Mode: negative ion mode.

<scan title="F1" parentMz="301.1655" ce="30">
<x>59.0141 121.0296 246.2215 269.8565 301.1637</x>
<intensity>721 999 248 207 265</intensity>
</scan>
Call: Best ion formula, uncertain: C15H25O6-. Confidence 0.89. The spectrum may be mixed. It comes off at 21.1 min.
Fragment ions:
59.0141 C2H3O2-
121.0296 C7H5O2-
301.1637 precursor

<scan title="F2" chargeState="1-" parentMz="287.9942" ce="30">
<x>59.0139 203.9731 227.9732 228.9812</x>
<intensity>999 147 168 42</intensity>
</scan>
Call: Precursor loses C2H4O2 to 227.9732. Candidate ion formulas, none certain: C8H8N3O5P2-, score 0.63; C6H11NO8PS-, score 0.13. If right, neutral C8H9N3O5P2, [M-H]-. If C8H8N3O5P2-: peaks explained: 227.9732 C6H4N3O3P2-, 203.9731 C4H4N3O3P2-, 59.0139 C2H3O2-. It comes off at 21.1 min.

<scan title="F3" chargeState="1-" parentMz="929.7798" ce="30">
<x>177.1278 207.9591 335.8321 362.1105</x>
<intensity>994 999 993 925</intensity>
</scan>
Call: Best ion formula, uncertain: C58H105O8-. This scan alone may not settle the call. Some main peaks are unassigned, so the spectrum may be mixed. It comes off at 21.1 min.

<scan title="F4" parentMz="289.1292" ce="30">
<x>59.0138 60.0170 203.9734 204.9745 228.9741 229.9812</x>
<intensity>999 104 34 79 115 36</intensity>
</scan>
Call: Best ion formula, uncertain: C13H21O7-. This ion alone may not settle the call. Confidence 0.90. The spectrum may be mixed. It comes off at 21.1 min.
Fragment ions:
59.0138 C2H3O2-

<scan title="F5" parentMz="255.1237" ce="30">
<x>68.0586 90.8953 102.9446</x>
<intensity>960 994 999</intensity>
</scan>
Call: Best ion formula, uncertain: C13H19O5-. This scan alone may not settle the call. The spectrum may be mixed. It comes off at 21.1 min.

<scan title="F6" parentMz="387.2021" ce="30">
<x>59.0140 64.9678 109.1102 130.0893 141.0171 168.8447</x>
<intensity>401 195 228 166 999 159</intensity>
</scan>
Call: Best ion formula, uncertain: C19H31O8-. This scan alone may not settle the call. Some main peaks are unassigned, so the spectrum may be mixed. The spectrum may be mixed. It comes off at 21.1 min.

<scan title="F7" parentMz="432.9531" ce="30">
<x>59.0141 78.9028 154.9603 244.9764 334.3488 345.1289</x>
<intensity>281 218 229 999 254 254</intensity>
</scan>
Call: Likely inorganic or metal-containing ion. This scan alone may not settle the call. Confidence 0.78. The spectrum may be mixed. It comes off at 21.1 min.

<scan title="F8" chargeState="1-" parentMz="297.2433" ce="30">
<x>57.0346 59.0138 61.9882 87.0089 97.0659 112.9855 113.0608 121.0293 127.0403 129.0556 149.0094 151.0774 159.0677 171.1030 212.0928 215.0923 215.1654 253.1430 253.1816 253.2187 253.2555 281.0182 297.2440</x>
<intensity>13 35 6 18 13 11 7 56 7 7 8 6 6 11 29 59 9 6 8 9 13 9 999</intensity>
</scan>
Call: Ion formula C18H33O3-; adduct and structure open. The spectrum may be mixed. It comes off at 21.1 min.

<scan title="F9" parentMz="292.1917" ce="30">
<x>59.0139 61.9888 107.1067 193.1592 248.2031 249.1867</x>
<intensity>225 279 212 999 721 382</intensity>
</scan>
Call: Ion formula C17H26NO3-; adduct and structure open. This scan alone may not settle the call. Confidence 0.91. It comes off at 21.1 min.
Fragment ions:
59.0139 C2H3O2-
193.1592 C13H21O- (loss of C4H5NO2)
249.1867 C16H25O2- (loss of HNCO)

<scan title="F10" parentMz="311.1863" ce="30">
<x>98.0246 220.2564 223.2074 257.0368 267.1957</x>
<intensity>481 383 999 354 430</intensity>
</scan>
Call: [M-H]- of C17H28O5; best candidate, uncertain: COC(C)(C)CCCC(C)CC=C(C(=O)O)C(C)=CC(=O)O. Confidence 0.52. The spectrum may be mixed. It comes off at 21.1 min.
Fragment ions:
223.2074 C15H27O- (loss of C2O4)
267.1957 C16H27O3- (loss of CO2)
Structure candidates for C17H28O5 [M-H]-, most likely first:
COC(C)(C)CCCC(C)CC=C(C(=O)O)C(C)=CC(=O)O (0.52)
something else (0.48)

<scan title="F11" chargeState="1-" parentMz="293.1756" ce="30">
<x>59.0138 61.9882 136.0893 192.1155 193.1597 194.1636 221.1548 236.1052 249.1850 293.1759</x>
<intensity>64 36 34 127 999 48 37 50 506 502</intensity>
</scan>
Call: C17H25O4-; most likely C17H26O4 as [M-H]-. No structure assigned. Confidence 0.83. It comes off at 21.1 min.
Fragment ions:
59.0138 C2H3O2-
192.1155 C12H16O2-•
193.1597 C13H21O-
249.1850 C16H25O2- (loss of CO2)
293.1759 precursor

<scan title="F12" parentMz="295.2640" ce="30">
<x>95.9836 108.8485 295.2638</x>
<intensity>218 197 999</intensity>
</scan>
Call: Best ion formula, uncertain: C19H35O2-. This scan alone may not settle the call. It comes off at 21.1 min.

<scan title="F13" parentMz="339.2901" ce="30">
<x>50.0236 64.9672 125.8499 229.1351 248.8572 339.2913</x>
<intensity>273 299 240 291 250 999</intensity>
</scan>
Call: Best ion formula, uncertain: C21H39O3-. This scan alone may not settle the call. Some main peaks are unassigned, so the spectrum may be mixed. It comes off at 21.1 min.

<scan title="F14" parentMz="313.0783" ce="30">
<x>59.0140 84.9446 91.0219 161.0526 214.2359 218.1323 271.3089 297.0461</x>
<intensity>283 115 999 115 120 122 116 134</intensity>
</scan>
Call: Candidate ion formulas, none certain: C11H21O6S2-, score 0.19. The spectrum may be mixed. It comes off at 21.1 min.

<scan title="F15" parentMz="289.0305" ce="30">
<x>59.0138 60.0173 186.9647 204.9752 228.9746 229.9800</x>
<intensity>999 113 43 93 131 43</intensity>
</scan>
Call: No annotation. The spectrum may be mixed. It comes off at 21.1 min.

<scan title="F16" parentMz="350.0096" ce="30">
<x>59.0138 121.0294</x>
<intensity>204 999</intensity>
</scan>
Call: Candidate ion formulas, none certain: C16H7F3NO3S-, score 0.12. It comes off at 21.1 min.

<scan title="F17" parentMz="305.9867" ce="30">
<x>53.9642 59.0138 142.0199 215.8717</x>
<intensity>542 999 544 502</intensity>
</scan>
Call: Likely inorganic or metal-containing ion. This scan alone may not settle the call. Confidence 0.78. The spectrum may be mixed. It comes off at 21.1 min.

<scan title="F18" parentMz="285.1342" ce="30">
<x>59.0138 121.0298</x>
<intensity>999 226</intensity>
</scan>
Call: Best ion formula, uncertain: C14H21O6-. This scan alone may not settle the call. Confidence 0.88. The spectrum may be mixed. It comes off at 21.1 min.
Fragment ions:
59.0138 C2H3O2-
121.0298 C7H5O2-

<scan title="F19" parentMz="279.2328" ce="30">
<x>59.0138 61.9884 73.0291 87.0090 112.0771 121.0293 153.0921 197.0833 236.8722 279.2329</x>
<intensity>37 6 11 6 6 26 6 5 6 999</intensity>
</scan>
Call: Ion formula C18H31O2-; adduct and structure open. It comes off at 21.1 min.

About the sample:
Organism or sample type: Caenorhabditis elegans
Acquired on: Thermo Orbitrap ID-X Tribrid
Medium: NGM plates with OP50, 51 mM NaCl
Material: whole worms (day 1 adults)
Time: day 1 adult
Genotype: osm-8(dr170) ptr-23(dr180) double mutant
Method: negative mode lipidomics, C18
This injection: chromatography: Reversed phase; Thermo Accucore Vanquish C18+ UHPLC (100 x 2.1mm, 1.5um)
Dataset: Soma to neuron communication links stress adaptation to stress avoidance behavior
